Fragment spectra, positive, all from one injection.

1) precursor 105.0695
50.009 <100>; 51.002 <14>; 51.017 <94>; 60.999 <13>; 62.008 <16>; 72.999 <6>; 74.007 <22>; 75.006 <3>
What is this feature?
Ion formula C8H9+; adduct and structure open. Much of the strong signal is not assigned to this ion. Observed at 2.0 min.

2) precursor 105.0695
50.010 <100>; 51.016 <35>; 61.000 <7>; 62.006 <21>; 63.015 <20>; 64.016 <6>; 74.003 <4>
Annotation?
Ion formula C8H9+; adduct and structure open. Much of the strong signal is not assigned to this ion. Observed at 2.0 min.

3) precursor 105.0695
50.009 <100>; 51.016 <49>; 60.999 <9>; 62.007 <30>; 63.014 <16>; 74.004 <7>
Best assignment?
Ion formula C8H9+; adduct and structure open. Much of the strong signal is not assigned to this ion. Observed at 2.0 min.

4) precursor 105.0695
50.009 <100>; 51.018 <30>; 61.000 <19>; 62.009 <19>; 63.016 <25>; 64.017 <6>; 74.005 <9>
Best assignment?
Ion formula C8H9+; adduct and structure open. Much of the strong signal is not assigned to this ion. Observed at 2.0 min.

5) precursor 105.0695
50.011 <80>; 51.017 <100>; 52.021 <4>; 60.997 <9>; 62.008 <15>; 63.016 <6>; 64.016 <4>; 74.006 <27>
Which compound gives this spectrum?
Ion formula C8H9+; adduct and structure open. Much of the strong signal is not assigned to this ion. Observed at 2.0 min.

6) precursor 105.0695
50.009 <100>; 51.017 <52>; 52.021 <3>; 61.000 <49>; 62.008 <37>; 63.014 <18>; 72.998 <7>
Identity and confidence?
Ion formula C8H9+; adduct and structure open. Much of the strong signal is not assigned to this ion. Observed at 2.1 min.

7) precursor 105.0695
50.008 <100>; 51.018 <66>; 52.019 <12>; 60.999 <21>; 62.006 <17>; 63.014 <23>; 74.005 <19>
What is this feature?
Ion formula C8H9+; adduct and structure open. Much of the strong signal is not assigned to this ion. Observed at 2.1 min.

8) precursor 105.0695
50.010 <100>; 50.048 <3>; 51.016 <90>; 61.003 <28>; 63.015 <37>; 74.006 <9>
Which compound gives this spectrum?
Ion formula C8H9+; adduct and structure open. Much of the strong signal is not assigned to this ion. Observed at 2.1 min.

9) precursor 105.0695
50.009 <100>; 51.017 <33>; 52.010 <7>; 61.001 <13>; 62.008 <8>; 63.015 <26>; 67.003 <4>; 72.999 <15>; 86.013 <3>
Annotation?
Ion formula C8H9+; adduct and structure open. Much of the strong signal is not assigned to this ion. Observed at 2.1 min.

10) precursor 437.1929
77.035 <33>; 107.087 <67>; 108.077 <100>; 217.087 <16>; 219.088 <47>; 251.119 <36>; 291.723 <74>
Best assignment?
Tentative composition C24H30NaO6+. This scan alone may not settle the call. Observed at 2.2 min.

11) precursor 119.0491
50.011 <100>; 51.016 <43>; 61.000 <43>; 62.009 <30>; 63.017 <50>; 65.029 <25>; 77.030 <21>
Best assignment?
Tentative composition C8H7O+. This scan alone may not settle the call. Much of the strong signal is not assigned to this ion. Observed at 2.3 min.

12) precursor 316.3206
55.054 <33> C4H7+; 56.050 <18> C3H6N+; 57.070 <100> C4H9+; 70.064 <29> C4H8N+; 77.037 <6>; 88.074 <4>; 103.053 <5>; 116.064 <4>; 131.039 <3>; 288.097 <4>
Annotation?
[M+H]+ of C19H41NO2; a weak lead is 2-[2-hydroxyethyl(pentadecyl)amino]ethanol, CCCCCCCCCCCCCCCN(CCO)CCO or something close to it. Estimated probability 0.53. Observed at 2.3 min.
Candidates for C19H41NO2 [M+H]+, with the chance of each: 2-[2-hydroxyethyl(pentadecyl)amino]ethanol, CCCCCCCCCCCCCCCN(CCO)CCO, p=0.53 | other, p=0.47

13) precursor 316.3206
55.039 <17>; 55.053 <13> C4H7+; 56.047 <10>; 57.068 <100> C4H9+; 58.064 <6> C3H8N+; 70.067 <35>; 74.060 <10> C3H8NO+; 127.047 <14>; 264.257 <5>
Best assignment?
[M+H]+ of C19H41NO2; a weak lead is 2-[2-hydroxyethyl(pentadecyl)amino]ethanol, CCCCCCCCCCCCCCCN(CCO)CCO or something close to it. Estimated probability 0.53. Observed at 2.3 min.
Candidates for C19H41NO2 [M+H]+, with the chance of each: 2-[2-hydroxyethyl(pentadecyl)amino]ethanol, CCCCCCCCCCCCCCCN(CCO)CCO, p=0.53 | other, p=0.47

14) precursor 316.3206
57.069 <100> C4H9+; 58.072 <6>; 68.047 <8>; 69.069 <6> C5H9+; 70.066 <20> C4H8N+; 71.069 <8>; 83.973 <9>; 102.087 <11>; 121.062 <5>; 168.076 <7>
Which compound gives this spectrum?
[M+H]+ of C19H41NO2; a weak lead is 2-[2-hydroxyethyl(pentadecyl)amino]ethanol, CCCCCCCCCCCCCCCN(CCO)CCO or something close to it. This scan alone may not settle the call. Estimated probability 0.51. Observed at 2.3 min.
Candidates for C19H41NO2 [M+H]+, with the chance of each: 2-[2-hydroxyethyl(pentadecyl)amino]ethanol, CCCCCCCCCCCCCCCN(CCO)CCO, p=0.51 | other, p=0.49

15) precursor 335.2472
77.037 <100> C6H5+; 104.048 <64> C7H6N+; 115.053 <66> C9H7+; 117.057 <86>; 130.063 <73> C9H8N+; 143.071 <61>; 208.095 <49>; 217.088 <83>; 218.093 <78>; 219.094 <49>
What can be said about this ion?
Likely formula C23H30N2 ([M+H]+, ion C23H31N2+). Estimated probability 0.79. Observed at 2.3 min.

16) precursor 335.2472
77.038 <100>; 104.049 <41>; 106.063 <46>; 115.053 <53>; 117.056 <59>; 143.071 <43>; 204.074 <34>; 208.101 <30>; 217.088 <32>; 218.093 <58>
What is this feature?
Likely formula C23H30N2 ([M+H]+, ion C23H31N2+). Observed at 2.4 min.

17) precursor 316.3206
55.053 <49> C4H7+; 56.048 <13> C3H6N+; 57.070 <100> C4H9+; 58.072 <10>; 68.050 <5> C4H6N+; 70.064 <58> C4H8N+; 71.067 <16>; 74.056 <5>; 213.818 <4>; 217.904 <17>
What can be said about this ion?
[M+H]+ of C19H41NO2; a weak lead is 2-[2-hydroxyethyl(pentadecyl)amino]ethanol, CCCCCCCCCCCCCCCN(CCO)CCO or something close to it. Estimated probability 0.54. Observed at 2.4 min.
Candidates for C19H41NO2 [M+H]+, with the chance of each: 2-[2-hydroxyethyl(pentadecyl)amino]ethanol, CCCCCCCCCCCCCCCN(CCO)CCO, p=0.54 | other, p=0.46

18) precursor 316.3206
53.037 <4> C4H5+; 55.040 <9>; 55.057 <6>; 57.070 <100> C4H9+; 58.075 <20>; 62.059 <8> C2H8NO+; 68.050 <11> C4H6N+; 70.065 <48> C4H8N+; 77.038 <6>; 88.074 <6> C4H10NO+
Best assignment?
[M+H]+ of C19H41NO2; a weak lead is 2-[2-hydroxyethyl(pentadecyl)amino]ethanol, CCCCCCCCCCCCCCCN(CCO)CCO or something close to it. Estimated probability 0.55. Observed at 2.4 min.
Candidates for C19H41NO2 [M+H]+, with the chance of each: 2-[2-hydroxyethyl(pentadecyl)amino]ethanol, CCCCCCCCCCCCCCCN(CCO)CCO, p=0.55 | other, p=0.45

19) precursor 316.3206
55.053 <37> C4H7+; 57.069 <72> C4H9+; 60.045 <4>; 62.064 <5>; 68.050 <11> C4H6N+; 70.065 <100> C4H8N+; 71.066 <11>; 81.064 <6>; 88.077 <13>; 106.090 <15>
Which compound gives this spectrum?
[M+H]+ of C19H41NO2; a weak lead is 2-[2-hydroxyethyl(pentadecyl)amino]ethanol, CCCCCCCCCCCCCCCN(CCO)CCO or something close to it. Estimated probability 0.55. Observed at 2.4 min.
Candidates for C19H41NO2 [M+H]+, with the chance of each: 2-[2-hydroxyethyl(pentadecyl)amino]ethanol, CCCCCCCCCCCCCCCN(CCO)CCO, p=0.55 | other, p=0.45

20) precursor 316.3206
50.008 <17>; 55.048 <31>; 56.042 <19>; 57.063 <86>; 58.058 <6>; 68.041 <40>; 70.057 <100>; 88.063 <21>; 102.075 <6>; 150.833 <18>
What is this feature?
Tentative composition C19H42NO2+. This scan alone may not settle the call. Much of the strong signal is not assigned to this ion. Observed at 2.4 min.

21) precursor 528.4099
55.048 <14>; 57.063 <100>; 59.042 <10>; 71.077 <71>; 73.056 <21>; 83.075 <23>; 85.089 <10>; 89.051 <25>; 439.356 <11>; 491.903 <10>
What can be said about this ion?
Tentative composition C26H58NO9+. This scan alone may not settle the call. Much of the strong signal is not assigned to this ion. Observed at 2.4 min.

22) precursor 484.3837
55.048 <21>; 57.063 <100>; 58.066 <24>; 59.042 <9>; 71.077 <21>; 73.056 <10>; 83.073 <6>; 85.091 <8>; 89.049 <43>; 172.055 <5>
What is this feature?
Ion formula C24H54NO8+; adduct and structure open. This scan alone may not settle the call. Much of the strong signal is not assigned to this ion. Observed at 2.4 min.

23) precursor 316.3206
53.040 <7> C4H5+; 55.054 <27> C4H7+; 57.068 <91>; 58.063 <12> C3H8N+; 60.042 <29>; 68.050 <8> C4H6N+; 70.064 <100> C4H8N+; 71.067 <11>; 88.074 <18> C4H10NO+
Identity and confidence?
[M+H]+ of C19H41NO2; a weak lead is 2-[2-hydroxyethyl(pentadecyl)amino]ethanol, CCCCCCCCCCCCCCCN(CCO)CCO or something close to it. Estimated probability 0.54. Observed at 2.4 min.
Candidates for C19H41NO2 [M+H]+, with the chance of each: 2-[2-hydroxyethyl(pentadecyl)amino]ethanol, CCCCCCCCCCCCCCCN(CCO)CCO, p=0.54 | other, p=0.46

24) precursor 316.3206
55.056 <21> C4H7+; 57.069 <46> C4H9+; 58.072 <6>; 68.046 <14>; 70.065 <100> C4H8N+; 70.092 <11>; 71.068 <8>; 88.078 <6>; 174.898 <15>
What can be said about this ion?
[M+H]+ of C19H41NO2; a weak lead is 2-[2-hydroxyethyl(pentadecyl)amino]ethanol, CCCCCCCCCCCCCCCN(CCO)CCO or something close to it. Estimated probability 0.55. Observed at 2.4 min.
Candidates for C19H41NO2 [M+H]+, with the chance of each: 2-[2-hydroxyethyl(pentadecyl)amino]ethanol, CCCCCCCCCCCCCCCN(CCO)CCO, p=0.55 | other, p=0.45

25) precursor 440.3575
55.053 <38> C4H7+; 57.070 <100> C4H9+; 58.070 <19>; 67.052 <18>; 71.085 <42> C5H11+; 89.060 <28> C4H9O2+; 91.052 <15>; 207.093 <10>; 222.134 <14> C9H20NO5+; 255.101 <18>
Annotation?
Likely formula C22H46O7 ([M+NH4]+, ion C22H50NO7+). Estimated probability 0.81. Observed at 2.4 min.
Candidates for C22H46O7 [M+NH4]+, with the chance of each: CCCCCCCCCCOCCOCCOCCOCCOCCOCCO, p=0.50 | other, p=0.50

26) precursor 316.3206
55.054 <7> C4H7+; 56.055 <31>; 57.069 <100> C4H9+; 68.047 <7>; 70.065 <73> C4H8N+; 108.045 <16>; 240.139 <16>
Which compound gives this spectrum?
[M+H]+ of C19H41NO2; a weak lead is 2-[2-hydroxyethyl(pentadecyl)amino]ethanol, CCCCCCCCCCCCCCCN(CCO)CCO or something close to it. Likely class: Organonitrogen compounds. Estimated probability 0.53. Observed at 2.4 min.
Candidates for C19H41NO2 [M+H]+, with the chance of each: 2-[2-hydroxyethyl(pentadecyl)amino]ethanol, CCCCCCCCCCCCCCCN(CCO)CCO, p=0.53 | other, p=0.47

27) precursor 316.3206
55.040 <17>; 55.055 <29> C4H7+; 57.056 <16>; 57.068 <100> C4H9+; 59.066 <14>; 70.065 <58> C4H8N+; 71.086 <31> C5H11+; 77.040 <16>; 88.072 <15>; 121.094 <16>
Best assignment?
[M+H]+ of C19H41NO2; a weak lead is 2-[2-hydroxyethyl(pentadecyl)amino]ethanol, CCCCCCCCCCCCCCCN(CCO)CCO or something close to it. Estimated probability 0.53. Observed at 2.4 min.
Candidates for C19H41NO2 [M+H]+, with the chance of each: 2-[2-hydroxyethyl(pentadecyl)amino]ethanol, CCCCCCCCCCCCCCCN(CCO)CCO, p=0.53 | other, p=0.47

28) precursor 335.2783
55.051 <20>; 57.069 <100> C4H9+; 89.056 <29>; 212.127 <4>
What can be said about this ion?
Likely formula C18H38O5 ([M+H]+, ion C18H39O5+). This scan alone may not settle the call. Estimated probability 0.92. Observed at 2.4 min.
Candidates for C18H38O5 [M+H]+, with the chance of each: 2-[2-[2-(2-decoxyethoxy)ethoxy]ethoxy]ethanol, CCCCCCCCCCOCCOCCOCCOCCO, p=0.42 | 2-[2-[2-[2-(3-methylnonoxy)ethoxy]ethoxy]ethoxy]ethanol, CCCCCCC(C)CCOCCOCCOCCOCCO, p=0.05 | other, p=0.53

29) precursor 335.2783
55.053 <42> C4H7+; 57.070 <100> C4H9+; 93.055 <10> C3H9O3+; 142.073 <16>; 204.082 <15>; 208.098 <9>; 219.098 <15>; 228.206 <10>; 257.204 <6>; 282.850 <8>
Which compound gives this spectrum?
Tentative composition C18H39O5+. Estimated probability 0.54. Observed at 2.4 min.

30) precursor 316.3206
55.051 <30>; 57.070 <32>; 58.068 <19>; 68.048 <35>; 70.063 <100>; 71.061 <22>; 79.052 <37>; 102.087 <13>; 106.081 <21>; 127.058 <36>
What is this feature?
Ion formula C19H42NO2+; adduct and structure open. Much of the strong signal is not assigned to this ion. Observed at 2.5 min.

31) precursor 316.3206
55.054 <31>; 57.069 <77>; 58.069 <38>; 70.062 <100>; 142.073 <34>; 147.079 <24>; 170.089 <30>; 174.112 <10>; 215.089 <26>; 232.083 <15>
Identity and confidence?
Ion formula C19H42NO2+; adduct and structure open. This scan alone may not settle the call. Much of the strong signal is not assigned to this ion. Observed at 2.5 min.

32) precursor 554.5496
55.053 <21> C4H7+; 57.069 <100> C4H9+; 58.065 <6>; 70.065 <37>; 71.085 <22> C5H11+; 81.066 <10>; 85.100 <7> C6H13+; 88.074 <25>; 102.093 <7>; 106.084 <8>
Identity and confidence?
Tentative composition C35H72NO3+. Estimated probability 0.88. Observed at 2.5 min.

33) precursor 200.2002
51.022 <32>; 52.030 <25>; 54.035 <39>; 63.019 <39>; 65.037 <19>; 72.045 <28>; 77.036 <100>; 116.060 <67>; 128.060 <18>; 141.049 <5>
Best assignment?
Tentative composition C12H26NO+. Much of the strong signal is not assigned to this ion. Observed at 2.5 min.

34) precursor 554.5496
55.054 <18> C4H7+; 57.069 <100> C4H9+; 69.069 <12> C5H9+; 70.064 <48>; 71.085 <31> C5H11+; 85.099 <17>; 88.076 <26>; 102.090 <8>; 162.122 <7>; 311.288 <8>
What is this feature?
Tentative composition C35H72NO3+. Estimated probability 0.88. Observed at 2.5 min.

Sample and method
Species: Antarctic bacteria
MS platform: Agilent QTOF
Sample metadata: medium: YES
Title: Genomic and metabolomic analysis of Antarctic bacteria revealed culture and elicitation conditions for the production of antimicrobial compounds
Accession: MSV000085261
